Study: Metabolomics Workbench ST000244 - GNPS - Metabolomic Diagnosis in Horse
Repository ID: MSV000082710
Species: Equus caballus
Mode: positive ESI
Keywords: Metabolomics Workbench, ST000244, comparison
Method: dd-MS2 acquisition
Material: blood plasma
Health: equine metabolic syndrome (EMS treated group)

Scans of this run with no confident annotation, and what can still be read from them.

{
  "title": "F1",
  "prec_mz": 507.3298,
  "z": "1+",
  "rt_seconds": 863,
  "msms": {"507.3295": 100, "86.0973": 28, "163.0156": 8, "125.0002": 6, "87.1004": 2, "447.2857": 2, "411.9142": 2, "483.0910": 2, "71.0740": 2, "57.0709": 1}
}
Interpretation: Low-mass fragments fit 86.0973 C5H12N+, 57.0709 C4H9+. No formula scored well. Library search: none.

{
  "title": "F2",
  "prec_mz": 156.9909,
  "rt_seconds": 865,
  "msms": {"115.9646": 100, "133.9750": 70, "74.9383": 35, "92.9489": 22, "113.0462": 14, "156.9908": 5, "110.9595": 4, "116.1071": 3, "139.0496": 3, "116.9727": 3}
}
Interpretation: Likely inorganic or metal-containing ion.

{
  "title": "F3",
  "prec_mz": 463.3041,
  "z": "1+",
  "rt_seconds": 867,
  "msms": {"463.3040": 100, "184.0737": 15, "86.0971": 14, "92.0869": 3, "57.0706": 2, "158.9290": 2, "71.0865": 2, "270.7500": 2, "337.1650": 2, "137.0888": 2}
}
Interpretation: Low-mass fragments fit 86.0971 C5H12N+, 71.0865 C5H11+, 57.0706 C4H9+. No formula scored well. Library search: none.

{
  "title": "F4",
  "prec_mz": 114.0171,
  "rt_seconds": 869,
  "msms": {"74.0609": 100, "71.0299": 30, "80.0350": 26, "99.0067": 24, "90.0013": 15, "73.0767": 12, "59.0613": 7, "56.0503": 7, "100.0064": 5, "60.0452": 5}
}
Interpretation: No formula scored well. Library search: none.

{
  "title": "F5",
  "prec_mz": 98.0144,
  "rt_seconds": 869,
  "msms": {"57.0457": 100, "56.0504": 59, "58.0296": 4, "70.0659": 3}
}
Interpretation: No formula scored well. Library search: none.

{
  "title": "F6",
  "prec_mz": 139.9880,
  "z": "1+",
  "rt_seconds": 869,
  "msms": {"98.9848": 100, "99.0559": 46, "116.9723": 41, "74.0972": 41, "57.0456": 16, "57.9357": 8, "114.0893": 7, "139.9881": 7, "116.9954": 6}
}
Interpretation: No formula scored well. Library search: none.

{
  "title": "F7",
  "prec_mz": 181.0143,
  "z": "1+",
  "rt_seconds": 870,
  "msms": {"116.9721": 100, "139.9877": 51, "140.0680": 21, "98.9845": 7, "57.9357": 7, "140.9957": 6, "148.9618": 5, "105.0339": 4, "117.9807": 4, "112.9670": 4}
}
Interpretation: Likely inorganic or metal-containing ion.

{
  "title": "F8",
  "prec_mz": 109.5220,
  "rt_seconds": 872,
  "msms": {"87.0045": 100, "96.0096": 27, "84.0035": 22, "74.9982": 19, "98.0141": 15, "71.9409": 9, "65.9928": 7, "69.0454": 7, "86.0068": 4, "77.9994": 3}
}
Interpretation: No formula scored well. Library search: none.
